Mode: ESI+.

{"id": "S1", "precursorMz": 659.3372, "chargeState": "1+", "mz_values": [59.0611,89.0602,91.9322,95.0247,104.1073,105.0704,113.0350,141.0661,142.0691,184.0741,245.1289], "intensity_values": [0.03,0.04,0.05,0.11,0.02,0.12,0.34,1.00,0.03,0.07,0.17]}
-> Fragments with one fitting formula: 141.0661 C6H9N2O2+, 105.0704 C8H9+. Formula: undetermined. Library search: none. Retention time: 123 s.

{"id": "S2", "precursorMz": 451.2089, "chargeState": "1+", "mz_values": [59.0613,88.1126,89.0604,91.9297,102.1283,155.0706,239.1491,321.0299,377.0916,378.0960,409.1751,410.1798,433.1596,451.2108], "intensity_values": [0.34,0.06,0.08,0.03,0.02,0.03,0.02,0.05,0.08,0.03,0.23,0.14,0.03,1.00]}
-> Ion formula probably C25H32NaO6+. Another ion of the same compound would help confirm this. Retention time: 139 s.

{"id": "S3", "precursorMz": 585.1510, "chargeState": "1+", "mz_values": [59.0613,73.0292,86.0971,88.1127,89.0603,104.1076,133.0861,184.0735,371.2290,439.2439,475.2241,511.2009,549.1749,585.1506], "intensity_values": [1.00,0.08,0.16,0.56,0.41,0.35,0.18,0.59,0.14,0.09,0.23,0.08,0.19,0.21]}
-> Neutral losses: HCl to 549.1749. Fragments with one fitting formula: 104.1076 C5H14NO+, 89.0603 C4H9O2+, 88.1127 C5H14N+, 86.0971 C5H12N+, 73.0292 C3H5O2+, 59.0613 C2H7N2+. Commonly read as 104.1076 (choline), 89.0603 (polyethylene glycol unit), though other structures fit. Formula: undetermined. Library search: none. Retention time: 174 s.

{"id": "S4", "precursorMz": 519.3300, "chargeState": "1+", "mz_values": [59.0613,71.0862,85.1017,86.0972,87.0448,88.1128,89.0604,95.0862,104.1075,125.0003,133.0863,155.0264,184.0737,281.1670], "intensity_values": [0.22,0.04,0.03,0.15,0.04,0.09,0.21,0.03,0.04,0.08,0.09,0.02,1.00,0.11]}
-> Fragments with one fitting formula: 89.0604 C4H9O2+, 88.1128 C5H14N+, 86.0972 C5H12N+, 59.0613 C2H7N2+. Commonly read as 89.0604 (polyethylene glycol unit), though other structures fit. Formula: undetermined. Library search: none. Retention time: 181 s.

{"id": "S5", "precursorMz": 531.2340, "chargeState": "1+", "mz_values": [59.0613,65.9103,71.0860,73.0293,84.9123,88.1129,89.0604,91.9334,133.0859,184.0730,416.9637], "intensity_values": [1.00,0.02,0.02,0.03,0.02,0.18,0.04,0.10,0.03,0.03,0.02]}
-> Fragments with one fitting formula: 88.1129 C5H14N+, 59.0613 C2H7N2+. Formula: undetermined. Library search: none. Retention time: 206 s.

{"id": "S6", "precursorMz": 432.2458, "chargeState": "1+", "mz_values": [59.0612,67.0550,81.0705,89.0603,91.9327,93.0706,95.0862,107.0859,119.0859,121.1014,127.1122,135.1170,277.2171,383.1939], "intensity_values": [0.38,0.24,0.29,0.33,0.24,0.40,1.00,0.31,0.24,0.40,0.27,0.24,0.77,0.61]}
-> Fragments with one fitting formula: 135.1170 C10H15+, 121.1014 C9H13+, 119.0859 C9H11+, 107.0859 C8H11+, 95.0862 C7H11+, 93.0706 C7H9+, 89.0603 C4H9O2+, 81.0705 C6H9+, 67.0550 C5H7+, 59.0612 C2H7N2+. Commonly read as 89.0603 (polyethylene glycol unit), though other structures fit. Formula: undetermined. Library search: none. Retention time: 243 s.

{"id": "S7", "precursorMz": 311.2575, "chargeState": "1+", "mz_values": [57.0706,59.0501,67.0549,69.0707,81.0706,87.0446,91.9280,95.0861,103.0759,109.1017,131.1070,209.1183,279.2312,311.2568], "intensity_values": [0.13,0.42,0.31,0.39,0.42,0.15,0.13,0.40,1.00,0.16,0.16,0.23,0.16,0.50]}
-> Neutral losses: CH4O to 279.2312. Candidate ion formulas, none certain: C19H35O3+ (77% of fragment height). Assuming C19H35O3+: peaks explained: 279.2312 C18H31O2+, 131.1070 C7H15O2+, 109.1017 C8H13+, 103.0759 C5H11O2+, 95.0861 C7H11+, 87.0446 C4H7O2+, 81.0706 C6H9+, 69.0707 C5H9+, 67.0549 C5H7+, 59.0501 C3H7O+, 57.0706 C4H9+. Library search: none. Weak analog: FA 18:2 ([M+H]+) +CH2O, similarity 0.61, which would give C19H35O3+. Retention time: 280 s.

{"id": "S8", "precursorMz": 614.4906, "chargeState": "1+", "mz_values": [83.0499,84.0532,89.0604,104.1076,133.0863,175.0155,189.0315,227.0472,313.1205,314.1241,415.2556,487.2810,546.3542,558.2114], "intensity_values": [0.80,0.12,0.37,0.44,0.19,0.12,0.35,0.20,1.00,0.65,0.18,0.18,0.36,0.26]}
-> Fragments with one fitting formula: 104.1076 C5H14NO+, 89.0604 C4H9O2+. Commonly read as 104.1076 (choline), 89.0604 (polyethylene glycol unit), though other structures fit. Formula: undetermined. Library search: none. Retention time: 293 s.

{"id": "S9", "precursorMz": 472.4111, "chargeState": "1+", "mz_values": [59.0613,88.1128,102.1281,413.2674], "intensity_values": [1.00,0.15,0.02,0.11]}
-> Fragments with one fitting formula: 88.1128 C5H14N+, 59.0613 C2H7N2+. Candidate ion formulas, none certain: C26H54N3O4+ (71% of fragment height). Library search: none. Retention time: 413 s.

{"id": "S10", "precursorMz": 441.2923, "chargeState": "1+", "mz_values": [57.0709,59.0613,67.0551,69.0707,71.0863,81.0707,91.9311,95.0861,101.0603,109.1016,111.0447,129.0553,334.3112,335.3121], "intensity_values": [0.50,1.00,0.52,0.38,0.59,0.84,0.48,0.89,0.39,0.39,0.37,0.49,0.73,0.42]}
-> Fragments with one fitting formula: 109.1016 C8H13+, 95.0861 C7H11+, 81.0707 C6H9+, 71.0863 C5H11+, 69.0707 C5H9+, 67.0551 C5H7+, 59.0613 C2H7N2+, 57.0709 C4H9+. Formula: undetermined. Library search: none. Retention time: 414 s.

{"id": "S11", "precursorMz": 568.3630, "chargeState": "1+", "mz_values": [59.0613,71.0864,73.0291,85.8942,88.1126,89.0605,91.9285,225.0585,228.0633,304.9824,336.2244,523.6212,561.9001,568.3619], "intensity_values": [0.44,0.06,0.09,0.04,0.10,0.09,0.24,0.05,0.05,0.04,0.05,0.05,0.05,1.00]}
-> Fragments with one fitting formula: 89.0605 C4H9O2+, 88.1126 C5H14N+, 73.0291 C3H5O2+, 71.0864 C5H11+, 59.0613 C2H7N2+. Commonly read as 89.0605 (polyethylene glycol unit), though other structures fit. Formula: undetermined. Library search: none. Retention time: 423 s.

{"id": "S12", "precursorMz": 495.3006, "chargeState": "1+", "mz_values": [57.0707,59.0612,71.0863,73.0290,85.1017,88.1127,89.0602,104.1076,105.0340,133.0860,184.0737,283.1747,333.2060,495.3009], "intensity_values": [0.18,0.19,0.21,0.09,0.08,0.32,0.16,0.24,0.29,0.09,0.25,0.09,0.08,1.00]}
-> Fragments with one fitting formula: 104.1076 C5H14NO+, 89.0602 C4H9O2+, 88.1127 C5H14N+, 85.1017 C6H13+, 73.0290 C3H5O2+, 71.0863 C5H11+, 59.0612 C2H7N2+, 57.0707 C4H9+. Commonly read as 104.1076 (choline), 89.0602 (polyethylene glycol unit), though other structures fit. Formula: undetermined. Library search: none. Retention time: 437 s.

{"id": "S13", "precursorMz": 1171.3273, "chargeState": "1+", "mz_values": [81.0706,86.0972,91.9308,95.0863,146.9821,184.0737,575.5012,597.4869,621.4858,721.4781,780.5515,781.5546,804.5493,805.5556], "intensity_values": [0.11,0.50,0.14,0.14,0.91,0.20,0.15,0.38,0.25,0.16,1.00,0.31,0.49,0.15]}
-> Fragments with one fitting formula: 95.0863 C7H11+, 86.0972 C5H12N+, 81.0706 C6H9+. Formula: undetermined. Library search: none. Retention time: 747 s.

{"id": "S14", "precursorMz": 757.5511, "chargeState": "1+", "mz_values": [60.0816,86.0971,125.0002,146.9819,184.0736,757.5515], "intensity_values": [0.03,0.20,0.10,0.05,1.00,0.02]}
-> Likely the lipid PC 34:3 (C42H78NO8P, [M+H]+). What was isolated is the M+1 isotope of that ion. (p = 0.75). Retention time: 774 s.

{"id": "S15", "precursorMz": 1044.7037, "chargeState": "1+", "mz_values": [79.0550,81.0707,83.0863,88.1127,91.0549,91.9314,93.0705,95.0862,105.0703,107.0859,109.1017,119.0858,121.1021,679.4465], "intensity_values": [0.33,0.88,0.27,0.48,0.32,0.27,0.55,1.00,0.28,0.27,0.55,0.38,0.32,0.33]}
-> Fragments with one fitting formula: 121.1021 C9H13+, 119.0858 C9H11+, 109.1017 C8H13+, 107.0859 C8H11+, 105.0703 C8H9+, 95.0862 C7H11+, 93.0705 C7H9+, 91.0549 C7H7+, 88.1127 C5H14N+, 83.0863 C6H11+, 81.0707 C6H9+, 79.0550 C6H7+. Commonly read as 91.0549 (benzyl or tropylium), though other structures fit. Formula: undetermined. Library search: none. Retention time: 847 s.

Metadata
Organism: Homo sapiens
Instrument: Q-Exactive
Preparation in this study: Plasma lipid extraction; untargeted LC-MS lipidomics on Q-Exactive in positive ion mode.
Method: positive mode LC-MS, Q-Exactive
Clinical group: early-stage lung cancer
Material: plasma
Title: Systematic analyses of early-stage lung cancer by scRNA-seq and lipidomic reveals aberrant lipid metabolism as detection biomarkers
